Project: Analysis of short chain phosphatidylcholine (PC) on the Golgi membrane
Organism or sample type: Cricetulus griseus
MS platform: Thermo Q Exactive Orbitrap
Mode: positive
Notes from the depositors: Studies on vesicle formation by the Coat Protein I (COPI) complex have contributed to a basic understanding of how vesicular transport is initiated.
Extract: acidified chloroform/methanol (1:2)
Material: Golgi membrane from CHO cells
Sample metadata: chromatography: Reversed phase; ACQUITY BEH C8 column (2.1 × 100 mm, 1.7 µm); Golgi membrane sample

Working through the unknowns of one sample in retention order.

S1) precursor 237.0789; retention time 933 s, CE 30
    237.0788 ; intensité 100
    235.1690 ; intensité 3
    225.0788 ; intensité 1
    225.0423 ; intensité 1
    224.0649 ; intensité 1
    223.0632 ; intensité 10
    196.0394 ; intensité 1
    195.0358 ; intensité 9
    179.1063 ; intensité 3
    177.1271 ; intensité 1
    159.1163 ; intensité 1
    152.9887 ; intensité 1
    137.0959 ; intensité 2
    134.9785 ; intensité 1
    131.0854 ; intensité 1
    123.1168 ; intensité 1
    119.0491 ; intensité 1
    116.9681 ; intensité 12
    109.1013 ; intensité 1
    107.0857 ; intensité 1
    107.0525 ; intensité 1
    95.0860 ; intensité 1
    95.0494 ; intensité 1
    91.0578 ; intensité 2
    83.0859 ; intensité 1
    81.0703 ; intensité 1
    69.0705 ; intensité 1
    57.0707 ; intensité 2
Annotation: Reads as siloxane background ion. This scan alone may not settle the call.

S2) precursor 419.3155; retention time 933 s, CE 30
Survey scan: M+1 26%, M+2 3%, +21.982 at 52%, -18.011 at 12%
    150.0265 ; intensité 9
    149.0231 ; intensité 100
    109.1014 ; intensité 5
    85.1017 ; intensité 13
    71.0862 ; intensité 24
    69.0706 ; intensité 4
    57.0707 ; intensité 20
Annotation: Tentative formulas, best first: C26H43O4+, score 0.86. If C26H43O4+: peaks explained: 149.0231 C8H5O3+, 109.1014 C8H13+, 85.1017 C6H13+, 71.0862 C5H11+, 69.0706 C5H9+, 57.0707 C4H9+. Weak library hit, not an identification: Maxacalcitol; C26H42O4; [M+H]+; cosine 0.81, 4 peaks.

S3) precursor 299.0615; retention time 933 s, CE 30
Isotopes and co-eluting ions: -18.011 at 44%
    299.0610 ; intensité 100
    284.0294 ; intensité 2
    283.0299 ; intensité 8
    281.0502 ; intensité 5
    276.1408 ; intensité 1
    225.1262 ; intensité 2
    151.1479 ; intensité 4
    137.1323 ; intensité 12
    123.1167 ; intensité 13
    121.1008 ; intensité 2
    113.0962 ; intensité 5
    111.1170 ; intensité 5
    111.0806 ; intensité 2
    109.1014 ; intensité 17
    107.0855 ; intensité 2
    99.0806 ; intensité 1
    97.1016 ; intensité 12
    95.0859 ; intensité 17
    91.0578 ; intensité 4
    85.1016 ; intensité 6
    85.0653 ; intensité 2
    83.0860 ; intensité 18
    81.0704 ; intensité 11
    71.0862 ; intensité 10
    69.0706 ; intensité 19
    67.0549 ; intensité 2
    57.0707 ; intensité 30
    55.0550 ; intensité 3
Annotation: Fragments with one fitting formula: 97.1016 C7H13+, 95.0859 C7H11+, 85.1016 C6H13+, 85.0653 C5H9O+, 83.0860 C6H11+, 81.0704 C6H9+, 71.0862 C5H11+, 69.0706 C5H9+, 67.0549 C5H7+.

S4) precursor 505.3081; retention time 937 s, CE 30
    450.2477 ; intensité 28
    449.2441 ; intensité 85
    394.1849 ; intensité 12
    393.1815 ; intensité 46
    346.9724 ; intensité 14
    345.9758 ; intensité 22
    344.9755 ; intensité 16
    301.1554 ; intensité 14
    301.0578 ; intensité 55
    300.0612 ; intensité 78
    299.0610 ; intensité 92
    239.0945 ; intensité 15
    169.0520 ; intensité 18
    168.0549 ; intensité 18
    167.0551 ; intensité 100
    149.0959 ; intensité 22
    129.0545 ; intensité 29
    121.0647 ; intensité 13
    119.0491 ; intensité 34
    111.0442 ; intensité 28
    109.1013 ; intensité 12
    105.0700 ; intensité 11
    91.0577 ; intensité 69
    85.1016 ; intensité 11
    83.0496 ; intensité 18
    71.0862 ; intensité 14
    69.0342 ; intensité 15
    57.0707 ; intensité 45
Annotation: Fragments with one fitting formula: 129.0545 C6H9O3+, 121.0647 C8H9O+, 111.0442 C6H7O2+, 109.1013 C8H13+, 105.0700 C8H9+, 85.1016 C6H13+, 83.0496 C5H7O+, 71.0862 C5H11+, 69.0342 C4H5O+. The spectrum may be mixed.

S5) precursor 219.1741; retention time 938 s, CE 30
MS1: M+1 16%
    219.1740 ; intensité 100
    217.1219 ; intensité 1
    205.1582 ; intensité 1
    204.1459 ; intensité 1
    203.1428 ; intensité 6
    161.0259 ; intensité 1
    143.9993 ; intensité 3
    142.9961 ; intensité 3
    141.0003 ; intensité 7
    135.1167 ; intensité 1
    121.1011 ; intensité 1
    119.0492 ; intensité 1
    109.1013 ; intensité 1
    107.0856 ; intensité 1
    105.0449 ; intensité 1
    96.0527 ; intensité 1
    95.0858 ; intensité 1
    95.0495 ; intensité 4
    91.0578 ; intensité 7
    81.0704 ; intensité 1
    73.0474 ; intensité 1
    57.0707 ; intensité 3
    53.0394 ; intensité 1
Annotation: Ion formula probably C15H23O+.

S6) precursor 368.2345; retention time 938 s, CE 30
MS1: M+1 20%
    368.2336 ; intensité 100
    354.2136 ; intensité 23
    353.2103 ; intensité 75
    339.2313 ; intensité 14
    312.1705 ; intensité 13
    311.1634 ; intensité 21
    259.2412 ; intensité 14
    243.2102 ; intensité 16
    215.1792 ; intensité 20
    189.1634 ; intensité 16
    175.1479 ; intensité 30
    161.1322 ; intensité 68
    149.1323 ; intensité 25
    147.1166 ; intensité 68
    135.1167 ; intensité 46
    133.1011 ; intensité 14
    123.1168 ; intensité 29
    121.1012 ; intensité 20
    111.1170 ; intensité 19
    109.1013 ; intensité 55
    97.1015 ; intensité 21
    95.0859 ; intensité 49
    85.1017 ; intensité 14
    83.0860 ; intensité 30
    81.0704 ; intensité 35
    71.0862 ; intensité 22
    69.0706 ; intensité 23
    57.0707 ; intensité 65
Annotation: Fragments with one fitting formula: 161.1322 C12H17+, 149.1323 C11H17+, 147.1166 C11H15+, 135.1167 C10H15+, 133.1011 C10H13+, 121.1012 C9H13+, 111.1170 C8H15+, 109.1013 C8H13+, 97.1015 C7H13+, 95.0859 C7H11+, 85.1017 C6H13+, 83.0860 C6H11+, 81.0704 C6H9+, 71.0862 C5H11+, 69.0706 C5H9+. Tentative formulas, best first: C22H30N3O2+, score 0.09.

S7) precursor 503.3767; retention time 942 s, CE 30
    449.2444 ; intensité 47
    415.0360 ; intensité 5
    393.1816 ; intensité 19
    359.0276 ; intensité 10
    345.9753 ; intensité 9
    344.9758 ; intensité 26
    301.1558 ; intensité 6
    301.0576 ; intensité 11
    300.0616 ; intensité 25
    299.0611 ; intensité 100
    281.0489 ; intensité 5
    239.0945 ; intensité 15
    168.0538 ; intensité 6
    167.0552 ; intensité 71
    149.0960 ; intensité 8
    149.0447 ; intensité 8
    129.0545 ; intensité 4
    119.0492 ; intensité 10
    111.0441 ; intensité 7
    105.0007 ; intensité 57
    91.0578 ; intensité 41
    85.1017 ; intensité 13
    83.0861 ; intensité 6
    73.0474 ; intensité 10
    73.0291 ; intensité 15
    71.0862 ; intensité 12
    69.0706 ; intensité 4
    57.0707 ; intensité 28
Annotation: Ion formula probably C28H55O5S+. This scan alone may not settle the call. Some main peaks are unassigned, so the spectrum may be mixed. The spectrum may be mixed.

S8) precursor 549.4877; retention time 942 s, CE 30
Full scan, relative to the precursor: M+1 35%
    449.2444 ; intensité 16
    359.0279 ; intensité 17
    355.0693 ; intensité 44
    344.9756 ; intensité 15
    299.0611 ; intensité 86
    285.0090 ; intensité 42
    237.0788 ; intensité 40
    223.0634 ; intensité 17
    167.0553 ; intensité 41
    137.1323 ; intensité 12 <C10H17+>
    135.1168 ; intensité 13 <C10H15+>
    123.1169 ; intensité 27
    121.1012 ; intensité 18 <C9H13+>
    119.0492 ; intensité 56 <C8H7O+>
    111.1170 ; intensité 17 <C8H15+>
    109.1014 ; intensité 48 <C8H13+>
    104.1072 ; intensité 18
    97.1015 ; intensité 30 <C7H13+>
    95.0859 ; intensité 70 <C7H11+>
    91.0578 ; intensité 100
    85.1017 ; intensité 33 <C6H13+>
    83.0860 ; intensité 45 <C6H11+>
    81.0704 ; intensité 50 <C6H9+>
    71.0862 ; intensité 51 <C5H11+>
    69.0706 ; intensité 40 <C5H9+>
    67.0550 ; intensité 25 <C5H7+>
    57.0707 ; intensité 63 <C4H9+>
    55.0551 ; intensité 14 <C4H7+>
Annotation: Ion formula probably C35H65O4+.

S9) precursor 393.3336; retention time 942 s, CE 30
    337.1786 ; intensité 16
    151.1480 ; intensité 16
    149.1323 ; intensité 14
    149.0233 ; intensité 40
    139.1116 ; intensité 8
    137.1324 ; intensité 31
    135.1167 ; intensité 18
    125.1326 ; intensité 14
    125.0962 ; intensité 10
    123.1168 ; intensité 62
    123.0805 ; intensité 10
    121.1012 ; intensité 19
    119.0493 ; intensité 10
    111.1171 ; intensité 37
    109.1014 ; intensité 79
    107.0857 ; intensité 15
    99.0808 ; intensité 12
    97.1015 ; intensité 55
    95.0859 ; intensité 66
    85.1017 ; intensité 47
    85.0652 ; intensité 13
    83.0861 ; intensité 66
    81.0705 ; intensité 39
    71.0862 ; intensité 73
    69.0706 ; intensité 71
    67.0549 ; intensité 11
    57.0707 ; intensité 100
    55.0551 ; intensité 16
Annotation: Fragments with one fitting formula: 151.1480 C11H19+, 149.1323 C11H17+, 137.1324 C10H17+, 135.1167 C10H15+, 125.1326 C9H17+, 125.0962 C8H13O+, 123.0805 C8H11O+, 121.1012 C9H13+, 111.1171 C8H15+, 109.1014 C8H13+, 107.0857 C8H11+, 99.0808 C6H11O+, 97.1015 C7H13+, 95.0859 C7H11+, 85.1017 C6H13+, 85.0652 C5H9O+, 83.0861 C6H11+, 81.0705 C6H9+, 71.0862 C5H11+, 69.0706 C5H9+, 67.0549 C5H7+. The spectrum may be mixed.

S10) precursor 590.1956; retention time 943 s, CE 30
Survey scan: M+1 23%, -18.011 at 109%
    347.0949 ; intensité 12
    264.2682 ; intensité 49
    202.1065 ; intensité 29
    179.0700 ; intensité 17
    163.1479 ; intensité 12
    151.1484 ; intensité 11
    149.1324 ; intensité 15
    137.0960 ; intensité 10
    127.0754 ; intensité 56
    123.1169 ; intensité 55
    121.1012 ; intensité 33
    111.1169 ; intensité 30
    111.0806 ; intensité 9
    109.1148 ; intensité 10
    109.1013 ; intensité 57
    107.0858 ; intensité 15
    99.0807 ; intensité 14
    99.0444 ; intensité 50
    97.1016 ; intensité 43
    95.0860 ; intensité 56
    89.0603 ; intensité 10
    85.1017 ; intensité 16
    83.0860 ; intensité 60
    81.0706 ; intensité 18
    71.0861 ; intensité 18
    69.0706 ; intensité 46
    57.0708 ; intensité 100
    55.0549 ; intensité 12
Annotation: Fragments with one fitting formula: 163.1479 C12H19+, 151.1484 C11H19+, 149.1324 C11H17+, 137.0960 C9H13O+, 127.0754 C7H11O2+, 121.1012 C9H13+, 111.1169 C8H15+, 111.0806 C7H11O+, 109.1013 C8H13+, 107.0858 C8H11+, 99.0807 C6H11O+, 99.0444 C5H7O2+, 97.1016 C7H13+, 95.0860 C7H11+, 89.0603 C4H9O2+, 85.1017 C6H13+, 83.0860 C6H11+, 81.0706 C6H9+, 71.0861 C5H11+, 69.0706 C5H9+, 55.0549 C4H7+.

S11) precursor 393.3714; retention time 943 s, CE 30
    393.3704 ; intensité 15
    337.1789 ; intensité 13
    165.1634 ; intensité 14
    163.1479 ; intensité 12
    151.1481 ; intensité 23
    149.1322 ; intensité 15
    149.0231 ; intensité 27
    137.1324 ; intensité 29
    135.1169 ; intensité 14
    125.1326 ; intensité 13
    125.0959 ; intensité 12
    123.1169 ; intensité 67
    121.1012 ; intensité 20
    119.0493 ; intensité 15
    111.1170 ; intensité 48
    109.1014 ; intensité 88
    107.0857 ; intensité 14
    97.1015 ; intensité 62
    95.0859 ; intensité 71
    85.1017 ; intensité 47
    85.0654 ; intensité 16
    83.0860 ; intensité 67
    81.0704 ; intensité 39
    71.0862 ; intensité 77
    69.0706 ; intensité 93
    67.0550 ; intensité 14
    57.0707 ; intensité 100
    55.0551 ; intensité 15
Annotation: Fragments with one fitting formula: 163.1479 C12H19+, 151.1481 C11H19+, 149.1322 C11H17+, 137.1324 C10H17+, 135.1169 C10H15+, 125.1326 C9H17+, 125.0959 C8H13O+, 121.1012 C9H13+, 111.1170 C8H15+, 109.1014 C8H13+, 107.0857 C8H11+, 97.1015 C7H13+, 95.0859 C7H11+, 85.1017 C6H13+, 85.0654 C5H9O+, 83.0860 C6H11+, 81.0704 C6H9+, 71.0862 C5H11+, 69.0706 C5H9+, 67.0550 C5H7+. The spectrum may be mixed.

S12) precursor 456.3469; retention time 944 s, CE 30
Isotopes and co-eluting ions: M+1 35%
    328.1889 ; intensité 6
    327.1956 ; intensité 6 <C21H27O3+>
    272.1359 ; intensité 15
    271.1324 ; intensité 89 <C17H19O3+>
    267.1741 ; intensité 4 <C19H23O+>
    243.1376 ; intensité 15 <C16H19O2+>
    233.1534 ; intensité 5 <C15H21O2+>
    216.0732 ; intensité 10
    215.0699 ; intensité 65 <C13H11O3+>
    188.0784 ; intensité 12
    187.0751 ; intensité 80 <C12H11O2+>
    125.0959 ; intensité 4 <C8H13O+>
    123.1168 ; intensité 17
    111.1169 ; intensité 11 <C8H15+>
    109.1014 ; intensité 12 <C8H13+>
    107.0858 ; intensité 5 <C8H11+>
    97.1016 ; intensité 10 <C7H13+>
    95.0859 ; intensité 11 <C7H11+>
    85.1017 ; intensité 7 <C6H13+>
    83.0861 ; intensité 12 <C6H11+>
    81.0704 ; intensité 8 <C6H9+>
    78.0556 ; intensité 17
    73.0654 ; intensité 5 <C4H9O+>
    71.0862 ; intensité 9 <C5H11+>
    69.0706 ; intensité 14 <C5H9+>
    60.0453 ; intensité 6
    58.0741 ; intensité 6
    57.0707 ; intensité 100 <C4H9+>
Annotation: Ion formula probably C29H46NO3+.

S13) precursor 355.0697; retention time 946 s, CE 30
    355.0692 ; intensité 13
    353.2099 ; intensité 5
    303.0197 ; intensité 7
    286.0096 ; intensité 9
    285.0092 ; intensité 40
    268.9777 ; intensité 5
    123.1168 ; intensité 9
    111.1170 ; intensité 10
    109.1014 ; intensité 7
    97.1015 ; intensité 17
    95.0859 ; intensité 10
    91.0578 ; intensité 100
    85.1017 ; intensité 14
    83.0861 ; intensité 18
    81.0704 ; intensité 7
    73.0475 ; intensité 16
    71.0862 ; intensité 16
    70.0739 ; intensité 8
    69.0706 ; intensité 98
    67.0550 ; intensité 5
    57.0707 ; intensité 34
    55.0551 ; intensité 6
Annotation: Fragments with one fitting formula: 111.1170 C8H15+, 109.1014 C8H13+, 97.1015 C7H13+, 95.0859 C7H11+, 85.1017 C6H13+, 83.0861 C6H11+, 81.0704 C6H9+, 71.0862 C5H11+, 69.0706 C5H9+.

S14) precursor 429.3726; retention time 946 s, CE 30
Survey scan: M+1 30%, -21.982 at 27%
    429.3729 ; intensité 9 <precursor>
    361.0244 ; intensité 5
    360.0282 ; intensité 8
    359.0275 ; intensité 22
    233.1532 ; intensité 8 <C15H21O2+>
    219.1377 ; intensité 9 <C14H19O2+>
    205.1221 ; intensité 12 <C13H17O2+>
    191.1063 ; intensité 12 <C12H15O2+>
    177.0908 ; intensité 15 <C11H13O2+>
    175.1115 ; intensité 6 <C12H15O+>
    167.0552 ; intensité 17
    166.0941 ; intensité 11
    165.0908 ; intensité 100 <C10H13O2+>
    163.1115 ; intensité 19 <C11H15O+>
    149.0960 ; intensité 12 <C10H13O+>
    123.1169 ; intensité 7
    121.1013 ; intensité 5 <C9H13+>
    111.1170 ; intensité 5 <C8H15+>
    109.1014 ; intensité 11 <C8H13+>
    97.1015 ; intensité 9 <C7H13+>
    95.0859 ; intensité 14 <C7H11+>
    91.0578 ; intensité 29
    85.1016 ; intensité 14 <C6H13+>
    83.0861 ; intensité 13 <C6H11+>
    81.0704 ; intensité 12 <C6H9+>
    71.0862 ; intensité 23 <C5H11+>
    69.0706 ; intensité 11 <C5H9+>
    57.0707 ; intensité 36 <C4H9+>
Annotation: Ion formula probably C29H49O2+.
Possible structures (probability): Cc1c(C)c2c(c(C)c1O)C=CC(C)(CCCC(C)CCCC(C)CCCC(C)C)O2 as [M+H]+: 14% | Cc1c(C)c2c(c(C)c1O)CCC(C)(CCCC(C)CCCC(C)CCCC(C)(C)O)O2 as [M+H-H2O]+: 9% | not listed: 77%

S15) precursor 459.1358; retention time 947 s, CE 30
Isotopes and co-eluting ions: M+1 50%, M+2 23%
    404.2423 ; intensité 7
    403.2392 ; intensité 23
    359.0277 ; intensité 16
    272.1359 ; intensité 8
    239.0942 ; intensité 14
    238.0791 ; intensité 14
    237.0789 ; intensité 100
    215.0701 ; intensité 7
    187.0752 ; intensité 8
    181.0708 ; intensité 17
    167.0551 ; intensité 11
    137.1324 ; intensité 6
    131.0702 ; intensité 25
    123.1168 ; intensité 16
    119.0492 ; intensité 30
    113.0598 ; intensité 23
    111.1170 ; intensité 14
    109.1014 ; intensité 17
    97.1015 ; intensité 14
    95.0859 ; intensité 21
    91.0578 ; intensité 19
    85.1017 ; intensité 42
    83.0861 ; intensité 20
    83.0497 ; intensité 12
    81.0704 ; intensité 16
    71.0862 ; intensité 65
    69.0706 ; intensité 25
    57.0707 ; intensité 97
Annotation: Fragments with one fitting formula: 137.1324 C10H17+, 131.0702 C6H11O3+, 113.0598 C6H9O2+, 111.1170 C8H15+, 109.1014 C8H13+, 97.1015 C7H13+, 95.0859 C7H11+, 85.1017 C6H13+, 83.0861 C6H11+, 83.0497 C5H7O+, 81.0704 C6H9+, 71.0862 C5H11+, 69.0706 C5H9+.

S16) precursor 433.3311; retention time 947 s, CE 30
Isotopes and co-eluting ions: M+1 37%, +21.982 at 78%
    321.0283 ; intensité 5
    202.1072 ; intensité 7
    151.1478 ; intensité 6 <C11H19+>
    150.0264 ; intensité 6
    149.0232 ; intensité 72 <C8H5O3+>
    137.1324 ; intensité 7 <C10H17+>
    135.1167 ; intensité 4 <C10H15+>
    133.0856 ; intensité 5
    123.1169 ; intensité 22
    121.1013 ; intensité 5 <C9H13+>
    111.1170 ; intensité 6 <C8H15+>
    111.0207 ; intensité 9
    109.1014 ; intensité 16 <C8H13+>
    99.1171 ; intensité 5 <C7H15+>
    97.1015 ; intensité 11 <C7H13+>
    95.0859 ; intensité 16 <C7H11+>
    89.0602 ; intensité 9
    86.1050 ; intensité 4
    85.1017 ; intensité 74 <C6H13+>
    83.0860 ; intensité 13 <C6H11+>
    81.0704 ; intensité 14 <C6H9+>
    72.0896 ; intensité 5
    71.0862 ; intensité 100 <C5H11+>
    69.0706 ; intensité 15 <C5H9+>
    57.0707 ; intensité 71 <C4H9+>
Annotation: C27H45O4+; most likely C27H44O4 as [M+H]+. No structure assigned.

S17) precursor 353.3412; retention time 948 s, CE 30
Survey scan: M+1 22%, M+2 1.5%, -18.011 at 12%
    285.0092 ; intensité 13
    125.1324 ; intensité 7 <C9H17+>
    123.1168 ; intensité 9
    111.1170 ; intensité 22 <C8H15+>
    109.1013 ; intensité 8 <C8H13+>
    97.1015 ; intensité 33 <C7H13+>
    95.0859 ; intensité 12 <C7H11+>
    91.0578 ; intensité 24
    85.1017 ; intensité 16 <C6H13+>
    84.0813 ; intensité 5
    83.0860 ; intensité 32 <C6H11+>
    81.0705 ; intensité 9 <C6H9+>
    71.0862 ; intensité 26 <C5H11+>
    70.0739 ; intensité 6
    69.0706 ; intensité 100 <C5H9+>
    57.0707 ; intensité 45 <C4H9+>
    55.0551 ; intensité 10 <C4H7+>
Annotation: Probably FA 23:1, C23H44O2, as [M+H]+.

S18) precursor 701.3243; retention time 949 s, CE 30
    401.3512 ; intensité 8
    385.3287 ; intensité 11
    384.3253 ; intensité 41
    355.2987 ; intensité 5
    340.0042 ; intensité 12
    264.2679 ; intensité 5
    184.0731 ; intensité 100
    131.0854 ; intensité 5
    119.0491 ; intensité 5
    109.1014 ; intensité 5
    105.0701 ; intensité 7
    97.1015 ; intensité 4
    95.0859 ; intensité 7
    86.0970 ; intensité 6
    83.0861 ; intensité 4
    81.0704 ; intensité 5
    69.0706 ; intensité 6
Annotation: Fragments with one fitting formula: 105.0701 C8H9+, 95.0859 C7H11+, 86.0970 C5H12N+, 81.0704 C6H9+, 69.0706 C5H9+. The spectrum may be mixed.

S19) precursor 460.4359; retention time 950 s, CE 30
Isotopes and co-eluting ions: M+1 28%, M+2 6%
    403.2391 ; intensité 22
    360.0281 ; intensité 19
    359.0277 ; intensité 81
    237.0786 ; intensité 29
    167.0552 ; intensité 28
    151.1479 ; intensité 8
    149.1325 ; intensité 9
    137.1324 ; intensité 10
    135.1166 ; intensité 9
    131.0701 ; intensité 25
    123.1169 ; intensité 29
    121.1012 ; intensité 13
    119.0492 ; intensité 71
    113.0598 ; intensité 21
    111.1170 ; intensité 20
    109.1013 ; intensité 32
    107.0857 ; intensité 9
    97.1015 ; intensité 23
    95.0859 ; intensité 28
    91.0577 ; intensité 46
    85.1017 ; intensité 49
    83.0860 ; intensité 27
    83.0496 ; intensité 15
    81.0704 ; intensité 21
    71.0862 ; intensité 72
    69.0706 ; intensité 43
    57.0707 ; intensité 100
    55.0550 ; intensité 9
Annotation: Fragments with one fitting formula: 151.1479 C11H19+, 149.1325 C11H17+, 137.1324 C10H17+, 135.1166 C10H15+, 131.0701 C6H11O3+, 121.1012 C9H13+, 113.0598 C6H9O2+, 111.1170 C8H15+, 109.1013 C8H13+, 107.0857 C8H11+, 97.1015 C7H13+, 95.0859 C7H11+, 85.1017 C6H13+, 83.0860 C6H11+, 83.0496 C5H7O+, 81.0704 C6H9+, 71.0862 C5H11+, 69.0706 C5H9+.
